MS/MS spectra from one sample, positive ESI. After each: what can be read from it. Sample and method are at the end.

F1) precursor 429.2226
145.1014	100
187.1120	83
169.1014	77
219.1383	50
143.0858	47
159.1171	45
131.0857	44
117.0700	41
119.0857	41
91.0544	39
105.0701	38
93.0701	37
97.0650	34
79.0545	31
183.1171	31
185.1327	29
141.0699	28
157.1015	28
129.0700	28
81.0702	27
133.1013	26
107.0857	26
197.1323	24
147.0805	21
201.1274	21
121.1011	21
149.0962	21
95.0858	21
Fragments with one fitting formula: 169.1014 C13H13+, 159.1171 C12H15+, 157.1015 C12H13+, 149.0962 C10H13O+, 145.1014 C11H13+, 143.0858 C11H11+, 141.0699 C11H9+, 133.1013 C10H13+, 131.0857 C10H11+, 129.0700 C10H9+, 121.1011 C9H13+, 119.0857 C9H11+, 117.0700 C9H9+, 107.0857 C8H11+, 105.0701 C8H9+, 97.0650 C6H9O+, 95.0858 C7H11+, 93.0701 C7H9+, 91.0544 C7H7+, 81.0702 C6H9+, 79.0545 C6H7+. Commonly read as 91.0544 (benzyl or tropylium), though other structures fit. Formula candidates: C20H33N2O8+ (score 0.16, explains 100%). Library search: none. Eluted at 529 s.

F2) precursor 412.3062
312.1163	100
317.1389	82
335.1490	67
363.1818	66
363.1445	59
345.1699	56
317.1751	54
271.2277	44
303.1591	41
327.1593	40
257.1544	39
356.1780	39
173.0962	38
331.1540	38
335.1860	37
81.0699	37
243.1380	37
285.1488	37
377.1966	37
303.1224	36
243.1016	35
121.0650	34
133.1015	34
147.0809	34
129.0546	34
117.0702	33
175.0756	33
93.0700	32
Ion formula probably C23H42NO5+. Much of the strong signal is not assigned to this ion. Eluted at 520 s.

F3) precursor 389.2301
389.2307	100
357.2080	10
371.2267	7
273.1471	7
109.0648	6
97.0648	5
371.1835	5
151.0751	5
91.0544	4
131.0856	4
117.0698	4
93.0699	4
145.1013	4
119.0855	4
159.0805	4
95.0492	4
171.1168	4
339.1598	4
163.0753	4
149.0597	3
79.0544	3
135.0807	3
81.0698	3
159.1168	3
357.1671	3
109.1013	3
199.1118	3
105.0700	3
Ion formula probably C21H34NaO5+. (p = 0.70). Eluted at 508 s.
Peak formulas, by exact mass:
389.2307 precursor
273.1471 C15H22NaO3+
199.1118 C14H15O+
171.1168 C13H15+
163.0753 C10H11O2+
159.1168 C12H15+
159.0805 C11H11O+
151.0751 C9H11O2+
149.0597 C9H9O2+
145.1013 C11H13+
135.0807 C9H11O+
131.0856 C10H11+
119.0855 C9H11+
117.0698 C9H9+
109.1013 C8H13+
109.0648 C7H9O+
105.0700 C8H9+
97.0648 C6H9O+
95.0492 C6H7O+
93.0699 C7H9+
91.0544 C7H7+
81.0698 C6H9+
79.0544 C6H7+

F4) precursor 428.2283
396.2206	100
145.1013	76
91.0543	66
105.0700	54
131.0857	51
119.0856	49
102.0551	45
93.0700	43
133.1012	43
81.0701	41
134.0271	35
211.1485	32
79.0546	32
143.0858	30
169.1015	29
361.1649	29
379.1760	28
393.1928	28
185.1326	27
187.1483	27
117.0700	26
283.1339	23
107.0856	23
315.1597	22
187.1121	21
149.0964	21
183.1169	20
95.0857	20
Composition C21H34NO8+; not identified further. (p = 0.97). Eluted at 495 s.
Peak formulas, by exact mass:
379.1760 C20H27O7+
361.1649 C20H25O6+
315.1597 C19H23O4+
283.1339 C18H19O3+
211.1485 C16H19+
187.1483 C14H19+
187.1121 C13H15O+
185.1326 C14H17+
183.1169 C14H15+
169.1015 C13H13+
149.0964 C10H13O+
145.1013 C11H13+
143.0858 C11H11+
133.1012 C10H13+
131.0857 C10H11+
119.0856 C9H11+
117.0700 C9H9+
107.0856 C8H11+
105.0700 C8H9+
95.0857 C7H11+
93.0700 C7H9+
91.0543 C7H7+
81.0701 C6H9+
79.0546 C6H7+

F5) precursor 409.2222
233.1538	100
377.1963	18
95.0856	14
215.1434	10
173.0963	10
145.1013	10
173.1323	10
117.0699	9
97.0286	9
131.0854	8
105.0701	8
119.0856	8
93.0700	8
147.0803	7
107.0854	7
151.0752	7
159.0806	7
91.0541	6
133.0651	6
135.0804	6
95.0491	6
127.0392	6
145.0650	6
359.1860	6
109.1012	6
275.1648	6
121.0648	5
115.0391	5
Likely formula C22H32O7 ([M+H]+, ion C22H33O7+). (p = 0.83). Eluted at 490 s.
Peak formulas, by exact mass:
377.1963 C21H29O6+
359.1860 C21H27O5+
275.1648 C17H23O3+
233.1538 C15H21O2+
215.1434 C15H19O+
173.1323 C13H17+
173.0963 C12H13O+
159.0806 C11H11O+
151.0752 C9H11O2+
147.0803 C10H11O+
145.1013 C11H13+
145.0650 C10H9O+
135.0804 C9H11O+
133.0651 C9H9O+
131.0854 C10H11+
127.0392 C6H7O3+
121.0648 C8H9O+
119.0856 C9H11+
117.0699 C9H9+
115.0391 C5H7O3+
109.1012 C8H13+
107.0854 C8H11+
105.0701 C8H9+
97.0286 C5H5O2+
95.0856 C7H11+
95.0491 C6H7O+
93.0700 C7H9+
91.0541 C7H7+

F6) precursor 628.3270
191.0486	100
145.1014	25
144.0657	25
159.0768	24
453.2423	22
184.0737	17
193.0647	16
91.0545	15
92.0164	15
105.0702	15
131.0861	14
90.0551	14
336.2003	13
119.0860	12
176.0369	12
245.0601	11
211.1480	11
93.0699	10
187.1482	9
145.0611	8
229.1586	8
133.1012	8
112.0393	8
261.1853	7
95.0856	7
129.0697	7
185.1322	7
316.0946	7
Fragments with one fitting formula: 159.0768 C6H11N2O3+, 145.1014 C11H13+, 145.0611 C5H9N2O3+, 144.0657 C6H10NO3+, 133.1012 C10H13+, 131.0861 C10H11+, 129.0697 C10H9+, 119.0860 C9H11+, 112.0393 C5H6NO2+, 105.0702 C8H9+, 95.0856 C7H11+, 93.0699 C7H9+, 91.0545 C7H7+, 90.0551 C3H8NO2+. Commonly read as 91.0545 (benzyl or tropylium), though other structures fit. Formula candidates: C30H50N3O9S+ (score 0.47, explains 100%). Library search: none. Eluted at 487 s.

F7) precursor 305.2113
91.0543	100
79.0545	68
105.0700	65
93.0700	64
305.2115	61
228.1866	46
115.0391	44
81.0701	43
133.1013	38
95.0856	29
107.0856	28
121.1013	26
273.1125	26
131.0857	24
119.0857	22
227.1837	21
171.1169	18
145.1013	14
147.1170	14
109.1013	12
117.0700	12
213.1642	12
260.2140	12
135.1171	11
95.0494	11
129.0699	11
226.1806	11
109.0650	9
A weak lead: MG 16:4, C19H30O4, [M+H-H2O]+. (p = 0.61). Eluted at 537 s.
Peak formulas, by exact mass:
305.2115 precursor
260.2140 C18H28O+•
228.1866 C17H24+•
213.1642 C16H21+
171.1169 C13H15+
147.1170 C11H15+
145.1013 C11H13+
135.1171 C10H15+
133.1013 C10H13+
131.0857 C10H11+
129.0699 C10H9+
121.1013 C9H13+
119.0857 C9H11+
117.0700 C9H9+
115.0391 C5H7O3+
109.1013 C8H13+
109.0650 C7H9O+
107.0856 C8H11+
105.0700 C8H9+
95.0856 C7H11+
95.0494 C6H7O+
93.0700 C7H9+
91.0543 C7H7+
81.0701 C6H9+
79.0545 C6H7+

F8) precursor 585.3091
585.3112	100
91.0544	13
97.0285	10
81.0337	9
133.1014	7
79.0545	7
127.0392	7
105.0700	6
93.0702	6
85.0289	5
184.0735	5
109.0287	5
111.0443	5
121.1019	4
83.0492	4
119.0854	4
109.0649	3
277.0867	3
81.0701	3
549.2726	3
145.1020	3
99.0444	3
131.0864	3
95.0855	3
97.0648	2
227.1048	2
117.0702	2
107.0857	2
Fragments with one fitting formula: 133.1014 C10H13+, 127.0392 C6H7O3+, 119.0854 C9H11+, 117.0702 C9H9+, 111.0443 C6H7O2+, 109.0649 C7H9O+, 109.0287 C6H5O2+, 107.0857 C8H11+, 105.0700 C8H9+, 99.0444 C5H7O2+, 97.0648 C6H9O+, 97.0285 C5H5O2+, 95.0855 C7H11+, 93.0702 C7H9+, 91.0544 C7H7+, 85.0289 C4H5O2+, 83.0492 C5H7O+, 81.0701 C6H9+, 81.0337 C5H5O+, 79.0545 C6H7+. Commonly read as 91.0544 (benzyl or tropylium), though other structures fit. Formula: undetermined. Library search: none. Eluted at 499 s.

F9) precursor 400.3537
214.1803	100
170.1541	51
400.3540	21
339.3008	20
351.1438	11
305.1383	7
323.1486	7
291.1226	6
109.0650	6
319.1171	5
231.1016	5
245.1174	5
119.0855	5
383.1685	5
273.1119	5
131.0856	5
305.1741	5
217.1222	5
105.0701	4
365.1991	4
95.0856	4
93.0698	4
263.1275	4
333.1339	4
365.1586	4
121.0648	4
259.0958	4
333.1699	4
Likely formula C22H45N3O3 ([M+H]+, ion C22H46N3O3+). (p = 0.70). Eluted at 486 s.
Peak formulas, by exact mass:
400.3540 precursor
339.3008 C20H39N2O2+
217.1222 C14H17O2+
214.1803 C12H24NO2+
170.1541 C10H20NO+
131.0856 C10H11+
119.0855 C9H11+
109.0650 C7H9O+
105.0701 C8H9+
95.0856 C7H11+
93.0698 C7H9+
Structure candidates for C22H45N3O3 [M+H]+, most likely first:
CCCCCCCC(=O)NCCN(CCO)CCNC(=O)CCCCCCC, p=0.10
other, p=0.90

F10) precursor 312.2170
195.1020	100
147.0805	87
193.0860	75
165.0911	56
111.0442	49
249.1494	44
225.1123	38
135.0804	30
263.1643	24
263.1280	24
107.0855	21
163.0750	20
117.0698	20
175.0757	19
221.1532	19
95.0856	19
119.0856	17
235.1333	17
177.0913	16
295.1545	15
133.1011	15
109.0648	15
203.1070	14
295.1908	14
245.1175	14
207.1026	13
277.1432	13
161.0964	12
Likely formula C17H26O4 ([M+NH4]+, ion C17H30NO4+). (p = 0.86). Eluted at 517 s.
Peak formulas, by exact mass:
295.1908 C17H27O4+
263.1643 C16H23O3+
249.1494 C15H21O3+
235.1333 C14H19O3+
225.1123 C12H17O4+
221.1532 C14H21O2+
195.1020 C11H15O3+
165.0911 C10H13O2+
163.0750 C10H11O2+
161.0964 C11H13O+
147.0805 C10H11O+
135.0804 C9H11O+
133.1011 C10H13+
119.0856 C9H11+
117.0698 C9H9+
111.0442 C6H7O2+
109.0648 C7H9O+
107.0855 C8H11+
95.0856 C7H11+

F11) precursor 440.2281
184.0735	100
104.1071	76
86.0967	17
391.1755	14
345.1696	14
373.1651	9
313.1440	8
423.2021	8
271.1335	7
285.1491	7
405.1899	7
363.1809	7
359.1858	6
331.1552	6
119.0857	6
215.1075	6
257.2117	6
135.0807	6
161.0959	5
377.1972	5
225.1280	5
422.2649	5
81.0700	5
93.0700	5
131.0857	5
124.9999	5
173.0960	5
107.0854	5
Formula candidates: C22H34NO8+ (score 0.90, explains 88%). Assuming C22H34NO8+: main product ions: 423.2021 C22H31O8+, 391.1755 C21H27O7+, 377.1972 C21H29O6+, 373.1651 C21H25O6+, 363.1809 C20H27O6+, 359.1858 C21H27O5+, 345.1696 C20H25O5+, 331.1552 C19H23O5+, 313.1440 C19H21O4+, 257.2117 C15H29O3+, 225.1280 C16H17O+, 215.1075 C14H15O2+, 173.0960 C12H13O+, 161.0959 C11H13O+, 135.0807 C9H11O+, 131.0857 C10H11+, 119.0857 C9H11+, 107.0854 C8H11+, 93.0700 C7H9+, 81.0700 C6H9+. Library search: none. Eluted at 511 s.

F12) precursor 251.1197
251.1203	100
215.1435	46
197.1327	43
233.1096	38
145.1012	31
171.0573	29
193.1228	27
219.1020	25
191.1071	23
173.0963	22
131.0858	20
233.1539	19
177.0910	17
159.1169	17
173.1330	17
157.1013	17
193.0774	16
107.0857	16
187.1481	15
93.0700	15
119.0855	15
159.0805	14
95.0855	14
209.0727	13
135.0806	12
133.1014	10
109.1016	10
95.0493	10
Precursor loses H2O to 233.1096, HCl to 215.1435, C3H6 to 209.0727. Fragments with one fitting formula: 173.1330 C13H17+, 159.1169 C12H15+, 157.1013 C12H13+, 145.1012 C11H13+, 135.0806 C9H11O+, 133.1014 C10H13+, 131.0858 C10H11+, 119.0855 C9H11+, 109.1016 C8H13+, 107.0857 C8H11+, 95.0855 C7H11+, 95.0493 C6H7O+, 93.0700 C7H9+. Formula candidates: C15H20ClO+ (score 0.23, explains 71%). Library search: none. Eluted at 489 s.

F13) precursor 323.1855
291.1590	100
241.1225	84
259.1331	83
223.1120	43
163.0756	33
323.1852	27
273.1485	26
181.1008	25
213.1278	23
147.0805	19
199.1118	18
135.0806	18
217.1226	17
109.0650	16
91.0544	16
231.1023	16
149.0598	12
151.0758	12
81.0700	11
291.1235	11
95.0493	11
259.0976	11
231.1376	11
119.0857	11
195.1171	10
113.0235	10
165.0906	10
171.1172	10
Likely formula C18H26O5 ([M+H]+, ion C18H27O5+). (p = 0.85). Eluted at 530 s.
Peak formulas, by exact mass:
323.1852 precursor
291.1590 C17H23O4+
273.1485 C17H21O3+
259.1331 C16H19O3+
241.1225 C16H17O2+
231.1376 C15H19O2+
223.1120 C16H15O+
217.1226 C14H17O2+
213.1278 C15H17O+
195.1171 C15H15+
171.1172 C13H15+
165.0906 C10H13O2+
163.0756 C10H11O2+
151.0758 C9H11O2+
149.0598 C9H9O2+
147.0805 C10H11O+
135.0806 C9H11O+
119.0857 C9H11+
113.0235 C5H5O3+
109.0650 C7H9O+
95.0493 C6H7O+
91.0544 C7H7+
81.0700 C6H9+

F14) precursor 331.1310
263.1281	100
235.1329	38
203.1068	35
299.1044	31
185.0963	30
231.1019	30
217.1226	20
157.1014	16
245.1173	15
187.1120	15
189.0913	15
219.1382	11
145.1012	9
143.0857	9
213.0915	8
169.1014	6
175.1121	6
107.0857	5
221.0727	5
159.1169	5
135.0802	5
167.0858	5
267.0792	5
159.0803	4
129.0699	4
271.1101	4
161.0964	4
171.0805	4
Ion formula probably C16H24ClO5+. (p = 0.52). Eluted at 495 s.
Peak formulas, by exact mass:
299.1044 C15H20ClO4+
271.1101 C14H20ClO3+
267.0792 C14H16ClO3+
263.1281 C15H19O4+
245.1173 C15H17O3+
235.1329 C14H19O3+
231.1019 C14H15O3+
221.0727 C13H14ClO+
219.1382 C14H19O2+
217.1226 C14H17O2+
213.0915 C14H13O2+
203.1068 C13H15O2+
187.1120 C13H15O+
185.0963 C13H13O+
175.1121 C12H15O+
169.1014 C13H13+
167.0858 C13H11+
161.0964 C11H13O+
159.1169 C12H15+
159.0803 C11H11O+
157.1014 C12H13+
145.1012 C11H13+
143.0857 C11H11+
135.0802 C9H11O+
129.0699 C10H9+
107.0857 C8H11+

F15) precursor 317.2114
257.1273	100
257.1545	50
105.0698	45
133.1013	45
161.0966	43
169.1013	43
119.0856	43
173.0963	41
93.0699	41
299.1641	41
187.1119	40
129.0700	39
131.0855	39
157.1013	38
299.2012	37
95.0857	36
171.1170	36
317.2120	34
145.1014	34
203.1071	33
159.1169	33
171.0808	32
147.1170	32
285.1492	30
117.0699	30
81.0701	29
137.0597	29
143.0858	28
Likely formula C20H28O3 ([M+H]+, ion C20H29O3+). (p = 0.83). Eluted at 503 s.
Peak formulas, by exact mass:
317.2120 precursor
299.2012 C20H27O2+
257.1545 C17H21O2+
203.1071 C13H15O2+
187.1119 C13H15O+
173.0963 C12H13O+
171.1170 C13H15+
171.0808 C12H11O+
169.1013 C13H13+
161.0966 C11H13O+
159.1169 C12H15+
157.1013 C12H13+
147.1170 C11H15+
145.1014 C11H13+
143.0858 C11H11+
137.0597 C8H9O2+
133.1013 C10H13+
131.0855 C10H11+
129.0700 C10H9+
119.0856 C9H11+
117.0699 C9H9+
105.0698 C8H9+
95.0857 C7H11+
93.0699 C7H9+
81.0701 C6H9+
Structure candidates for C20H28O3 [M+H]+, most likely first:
CC(C)c1ccc2c(c1)C(O)CC1C(C)(C(=O)O)CCCC21C, p=0.15
CCC=CCC=CC=CC=CC1OC(=O)CCCC=CCC1O, p=0.04
other, p=0.81

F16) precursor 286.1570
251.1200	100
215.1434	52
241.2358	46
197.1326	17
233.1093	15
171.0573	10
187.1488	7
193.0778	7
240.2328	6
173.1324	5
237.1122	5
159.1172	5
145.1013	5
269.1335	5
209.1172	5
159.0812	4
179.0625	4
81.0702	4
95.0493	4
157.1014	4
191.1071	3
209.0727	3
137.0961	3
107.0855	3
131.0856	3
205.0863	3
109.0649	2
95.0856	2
Ion formula probably C15H25ClNO2+. (p = 0.57). Eluted at 490 s.
Peak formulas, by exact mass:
251.1200 C15H20ClO+
233.1093 C15H18Cl+
193.0778 C12H14Cl+
187.1488 C14H19+
173.1324 C13H17+
171.0573 C9H12ClO+
159.1172 C12H15+
145.1013 C11H13+

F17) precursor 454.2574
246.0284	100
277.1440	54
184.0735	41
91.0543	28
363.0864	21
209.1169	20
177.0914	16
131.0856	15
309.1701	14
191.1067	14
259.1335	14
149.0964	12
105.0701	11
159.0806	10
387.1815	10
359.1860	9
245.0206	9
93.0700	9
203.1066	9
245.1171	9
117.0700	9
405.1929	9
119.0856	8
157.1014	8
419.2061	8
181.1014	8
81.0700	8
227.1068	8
Fragments with one fitting formula: 157.1014 C12H13+, 149.0964 C10H13O+, 131.0856 C10H11+, 119.0856 C9H11+, 117.0700 C9H9+, 105.0701 C8H9+, 93.0700 C7H9+, 91.0543 C7H7+, 81.0700 C6H9+. Commonly read as 91.0543 (benzyl or tropylium), though other structures fit. Formula candidates: C20H41NO8P+ (score 0.09, explains 95%). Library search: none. Eluted at 524 s.

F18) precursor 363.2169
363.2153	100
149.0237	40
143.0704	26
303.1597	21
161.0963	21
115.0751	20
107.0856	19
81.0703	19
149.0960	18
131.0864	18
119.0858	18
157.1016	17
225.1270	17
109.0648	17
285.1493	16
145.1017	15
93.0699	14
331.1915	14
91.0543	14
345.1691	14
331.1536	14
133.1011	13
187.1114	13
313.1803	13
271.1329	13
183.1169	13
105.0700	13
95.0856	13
Likely formula C21H30O5 ([M+H]+, ion C21H31O5+). (p = 0.84). Eluted at 507 s.
Peak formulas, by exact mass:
363.2153 precursor
331.1915 C20H27O4+
313.1803 C20H25O3+
303.1597 C18H23O4+
285.1493 C18H21O3+
187.1114 C13H15O+
183.1169 C14H15+
161.0963 C11H13O+
157.1016 C12H13+
149.0960 C10H13O+
149.0237 C8H5O3+
145.1017 C11H13+
143.0704 C7H11O3+
133.1011 C10H13+
131.0864 C10H11+
119.0858 C9H11+
115.0751 C6H11O2+
109.0648 C7H9O+
107.0856 C8H11+
105.0700 C8H9+
95.0856 C7H11+
93.0699 C7H9+
91.0543 C7H7+
81.0703 C6H9+
Structure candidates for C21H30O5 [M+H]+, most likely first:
Hydrocortisone, CC12CCC(=O)C=C1CCC1C2C(O)CC2(C)C1CCC2(O)C(=O)CO, p=0.16
other, p=0.84

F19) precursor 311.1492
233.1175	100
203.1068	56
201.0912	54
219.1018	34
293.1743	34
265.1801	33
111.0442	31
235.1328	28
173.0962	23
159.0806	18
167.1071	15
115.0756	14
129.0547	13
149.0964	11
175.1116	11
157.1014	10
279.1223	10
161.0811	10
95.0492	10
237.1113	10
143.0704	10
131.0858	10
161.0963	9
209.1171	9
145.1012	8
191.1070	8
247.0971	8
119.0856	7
Likely formula C16H22O6 ([M+H]+, ion C16H23O6+). (p = 0.86). Eluted at 502 s.
Peak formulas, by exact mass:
279.1223 C15H19O5+
247.0971 C14H15O4+
235.1328 C14H19O3+
233.1175 C14H17O3+
219.1018 C13H15O3+
209.1171 C12H17O3+
203.1068 C13H15O2+
201.0912 C13H13O2+
191.1070 C12H15O2+
175.1116 C12H15O+
173.0962 C12H13O+
167.1071 C10H15O2+
161.0963 C11H13O+
161.0811 C7H13O4+
159.0806 C11H11O+
157.1014 C12H13+
149.0964 C10H13O+
145.1012 C11H13+
143.0704 C7H11O3+
131.0858 C10H11+
129.0547 C6H9O3+
119.0856 C9H11+
115.0756 C6H11O2+
111.0442 C6H7O2+
95.0492 C6H7O+

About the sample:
Source given for the study: Ocean Environmental Samples
Instrument: Q Exactive
Study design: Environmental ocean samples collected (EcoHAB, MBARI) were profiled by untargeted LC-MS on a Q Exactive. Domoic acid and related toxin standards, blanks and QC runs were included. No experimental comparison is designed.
Method: Q Exactive
Title: 220420 EcoHABMBARI0421 EnvMetabOrbi
